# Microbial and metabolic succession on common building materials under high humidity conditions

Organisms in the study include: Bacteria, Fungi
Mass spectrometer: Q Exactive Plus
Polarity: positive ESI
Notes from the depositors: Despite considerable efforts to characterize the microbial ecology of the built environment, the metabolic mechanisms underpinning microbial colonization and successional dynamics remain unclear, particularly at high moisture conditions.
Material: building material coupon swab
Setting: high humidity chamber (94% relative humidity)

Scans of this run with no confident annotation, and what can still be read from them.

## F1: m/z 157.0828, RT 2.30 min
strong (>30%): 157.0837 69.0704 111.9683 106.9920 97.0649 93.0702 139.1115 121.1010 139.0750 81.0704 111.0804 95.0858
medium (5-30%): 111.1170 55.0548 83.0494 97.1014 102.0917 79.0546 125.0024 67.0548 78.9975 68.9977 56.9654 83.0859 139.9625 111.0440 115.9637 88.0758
Best ion formula, uncertain: C6H14NaO3+. A better scan would help confirm this.

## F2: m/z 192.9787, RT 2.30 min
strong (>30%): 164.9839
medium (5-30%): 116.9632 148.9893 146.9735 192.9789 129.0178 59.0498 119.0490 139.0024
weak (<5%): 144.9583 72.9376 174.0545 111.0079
Likely iron adduct ion: FeC4H9O5+. A better scan would help confirm this. (p = 0.78)

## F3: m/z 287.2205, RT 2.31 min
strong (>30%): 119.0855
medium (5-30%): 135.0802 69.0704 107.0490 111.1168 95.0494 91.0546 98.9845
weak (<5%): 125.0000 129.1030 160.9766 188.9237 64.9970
[M+H]+ of C16H30O4, probably 2,2,4-Trimethyl-1,3-pentadienol diisobutyrate, CC(C)C(=O)OCC(C)(C)C(OC(=O)C(C)C)C(C)C. (p = 0.81).
Peak formulas, by exact mass: 69.0704 C5H9+; 91.0546 C7H7+; 95.0494 C6H7O+; 107.0490 C7H7O+; 111.1168 C8H15+; 119.0855 C9H11+; 135.0802 C9H11O+
Chance of each structure for C16H30O4 [M+H]+: 2,2,4-Trimethyl-1,3-pentadienol diisobutyrate, CC(C)C(=O)OCC(C)(C)C(OC(=O)C(C)C)C(C)C 81%; not listed 19%

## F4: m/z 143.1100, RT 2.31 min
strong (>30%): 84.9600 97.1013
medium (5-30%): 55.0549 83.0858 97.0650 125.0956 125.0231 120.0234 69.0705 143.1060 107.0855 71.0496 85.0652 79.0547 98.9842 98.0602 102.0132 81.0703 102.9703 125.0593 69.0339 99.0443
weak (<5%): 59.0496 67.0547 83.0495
Formula: undetermined. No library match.

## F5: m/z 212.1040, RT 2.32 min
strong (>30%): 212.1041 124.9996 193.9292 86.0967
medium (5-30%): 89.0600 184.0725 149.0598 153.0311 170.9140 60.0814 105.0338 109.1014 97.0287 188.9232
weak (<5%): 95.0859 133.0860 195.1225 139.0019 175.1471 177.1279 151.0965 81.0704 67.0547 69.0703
Best ion formula, uncertain: C7H19NO4P+. (p = 0.50).
Peak formulas, by exact mass: 60.0814 C3H10N+; 67.0547 C5H7+; 69.0703 C5H9+; 81.0704 C6H9+; 86.0967 C5H12N+; 95.0859 C7H11+; 105.0338 C7H5O+; 124.9996 C2H6O4P+; 153.0311 C4H10O4P+; 184.0725 C5H15NO4P+; 212.1041 precursor
Chance of each structure for C7H19NO4P [M+H]+: 2-[ethoxy(hydroxy)phosphoryl]oxyethyl-trimethylazanium, CCOP(=O)(O)OCC[N+](C)(C)C 15%; not listed 85%

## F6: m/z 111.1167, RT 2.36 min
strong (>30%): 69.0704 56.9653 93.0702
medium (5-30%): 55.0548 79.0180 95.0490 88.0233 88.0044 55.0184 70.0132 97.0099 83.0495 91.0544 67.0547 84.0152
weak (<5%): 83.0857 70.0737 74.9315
Ion formula C8H15+; adduct and structure open.

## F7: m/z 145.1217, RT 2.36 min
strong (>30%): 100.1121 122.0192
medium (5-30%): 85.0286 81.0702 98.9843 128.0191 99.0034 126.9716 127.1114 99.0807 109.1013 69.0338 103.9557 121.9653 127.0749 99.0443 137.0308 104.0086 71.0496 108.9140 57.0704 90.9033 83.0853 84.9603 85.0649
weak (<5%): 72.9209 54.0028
Ion C8H17O2+, likely [M+H]+ of C8H16O2; structure open. Much of the strong signal is not assigned to this ion.

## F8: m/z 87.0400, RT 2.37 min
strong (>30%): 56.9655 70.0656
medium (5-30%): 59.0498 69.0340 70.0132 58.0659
Formula: undetermined. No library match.
